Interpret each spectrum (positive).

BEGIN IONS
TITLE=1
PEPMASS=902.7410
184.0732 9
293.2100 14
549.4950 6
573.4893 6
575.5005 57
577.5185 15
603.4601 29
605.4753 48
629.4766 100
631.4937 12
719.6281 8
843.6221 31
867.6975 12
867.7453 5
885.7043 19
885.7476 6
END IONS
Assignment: Tentative composition C55H100NO8+. Retention time: 523 s.
Annotated peaks: 631.4937 = C39H67O6+ | 629.4766 = C39H65O6+ | 605.4753 = C37H65O6+ | 603.4601 = C37H63O6+ | 577.5185 = C37H69O4+ | 575.5005 = C37H67O4+ | 573.4893 = C37H65O4+ | 293.2100 = C18H29O3+

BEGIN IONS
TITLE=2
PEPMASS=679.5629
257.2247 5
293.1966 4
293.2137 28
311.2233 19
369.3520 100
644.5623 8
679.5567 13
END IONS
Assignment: Tentative composition C45H75O4+. Class: Steroids and steroid derivatives. This scan alone may not settle the call. Estimated probability 0.72. Retention time: 520 s.
Annotated peaks: 369.3520 = C27H45+ | 311.2233 = C18H31O4+

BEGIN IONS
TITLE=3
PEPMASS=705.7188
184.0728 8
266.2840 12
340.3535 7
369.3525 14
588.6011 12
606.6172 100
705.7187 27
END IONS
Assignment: Candidate ion formulas, none certain: C46H93N2O2+, score 0.18. Retention time: 514 s.

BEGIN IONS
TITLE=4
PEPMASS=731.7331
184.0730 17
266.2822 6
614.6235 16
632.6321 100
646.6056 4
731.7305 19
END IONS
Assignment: Candidate ion formulas, none certain: C48H95N2O2+, score 0.15. Retention time: 515 s.

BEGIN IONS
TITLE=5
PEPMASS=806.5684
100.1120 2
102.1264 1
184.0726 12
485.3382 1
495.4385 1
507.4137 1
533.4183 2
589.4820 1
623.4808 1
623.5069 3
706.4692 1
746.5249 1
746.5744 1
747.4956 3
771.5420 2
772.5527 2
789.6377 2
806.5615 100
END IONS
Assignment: Losses from the precursor: C3H9N to 747.4956. Fragments with one fitting formula: 100.1120 C6H14N+. Retention time: 518 s.

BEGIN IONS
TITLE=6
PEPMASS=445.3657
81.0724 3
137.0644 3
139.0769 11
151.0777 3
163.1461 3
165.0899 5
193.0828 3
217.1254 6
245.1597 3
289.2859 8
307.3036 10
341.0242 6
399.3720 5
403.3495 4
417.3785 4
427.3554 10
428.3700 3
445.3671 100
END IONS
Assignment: Tentative composition C29H49O3+. This scan alone may not settle the call. Retention time: 521 s.

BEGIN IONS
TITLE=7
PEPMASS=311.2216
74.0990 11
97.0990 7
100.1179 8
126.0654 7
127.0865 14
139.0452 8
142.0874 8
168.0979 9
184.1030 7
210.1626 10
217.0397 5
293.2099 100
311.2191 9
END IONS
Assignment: Tentative composition C18H31O4+. Estimated probability 0.56. Retention time: 519 s.
Annotated peaks: 311.2191 = precursor | 293.2099 = C18H29O3+ (H2O lost)

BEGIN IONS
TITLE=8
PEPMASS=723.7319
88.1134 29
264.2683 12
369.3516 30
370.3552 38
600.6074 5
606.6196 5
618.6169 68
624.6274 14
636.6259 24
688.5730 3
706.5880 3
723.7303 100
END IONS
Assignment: Candidate ion formulas, none certain: C46H95N2O3+, score 0.15. Retention time: 517 s.

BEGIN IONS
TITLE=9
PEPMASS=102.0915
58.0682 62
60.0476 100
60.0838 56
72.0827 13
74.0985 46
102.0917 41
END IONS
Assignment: Tentative composition C5H12NO+. Retention time: 521 s.

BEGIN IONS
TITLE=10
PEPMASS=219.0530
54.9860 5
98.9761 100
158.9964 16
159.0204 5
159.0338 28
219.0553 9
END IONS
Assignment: Likely metal adduct ion. Estimated probability 0.60. Retention time: 524 s.

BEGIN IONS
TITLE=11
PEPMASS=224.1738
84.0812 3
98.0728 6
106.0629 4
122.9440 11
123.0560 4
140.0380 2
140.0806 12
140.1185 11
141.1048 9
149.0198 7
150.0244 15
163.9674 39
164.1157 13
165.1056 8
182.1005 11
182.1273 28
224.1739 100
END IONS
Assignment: Losses from the precursor: C3H6 to 182.1273. Fragments with one fitting formula: 84.0812 C5H10N+. Retention time: 524 s.

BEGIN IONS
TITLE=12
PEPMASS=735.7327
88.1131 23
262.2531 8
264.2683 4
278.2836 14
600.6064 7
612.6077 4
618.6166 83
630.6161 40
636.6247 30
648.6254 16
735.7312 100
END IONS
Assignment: Fragments with one fitting formula: 88.1131 C5H14N+. Candidate ion formulas, none certain: C47H95N2O3+, score 0.20. Retention time: 513 s.

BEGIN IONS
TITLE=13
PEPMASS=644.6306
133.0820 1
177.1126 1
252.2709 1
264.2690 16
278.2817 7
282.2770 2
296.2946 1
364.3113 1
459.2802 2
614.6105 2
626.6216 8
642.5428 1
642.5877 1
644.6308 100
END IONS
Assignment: Tentative composition C43H82NO2+. This scan alone may not settle the call. Estimated probability 0.87. Retention time: 516 s.
Annotated peaks: 644.6308 = precursor | 626.6216 = C43H80NO+ (H2O lost) | 296.2946 = C19H38NO+ | 264.2690 = C18H34N+

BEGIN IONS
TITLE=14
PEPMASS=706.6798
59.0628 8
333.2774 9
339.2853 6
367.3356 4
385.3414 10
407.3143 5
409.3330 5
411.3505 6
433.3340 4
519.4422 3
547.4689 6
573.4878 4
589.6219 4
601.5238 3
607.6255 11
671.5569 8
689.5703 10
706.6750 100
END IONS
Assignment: Unassigned. Retention time: 514 s.

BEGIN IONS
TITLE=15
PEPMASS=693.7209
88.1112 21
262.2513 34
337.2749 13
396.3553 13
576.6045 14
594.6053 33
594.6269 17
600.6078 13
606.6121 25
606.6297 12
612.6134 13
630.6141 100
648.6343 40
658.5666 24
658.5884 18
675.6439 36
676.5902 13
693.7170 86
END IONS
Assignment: Likely inorganic or metal-containing ion. This scan alone may not settle the call. Estimated probability 0.78. Retention time: 514 s.

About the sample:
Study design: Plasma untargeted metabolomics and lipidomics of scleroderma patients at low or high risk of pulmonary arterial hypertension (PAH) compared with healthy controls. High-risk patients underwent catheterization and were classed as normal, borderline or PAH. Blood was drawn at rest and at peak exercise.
Run type: pooled QC
Method: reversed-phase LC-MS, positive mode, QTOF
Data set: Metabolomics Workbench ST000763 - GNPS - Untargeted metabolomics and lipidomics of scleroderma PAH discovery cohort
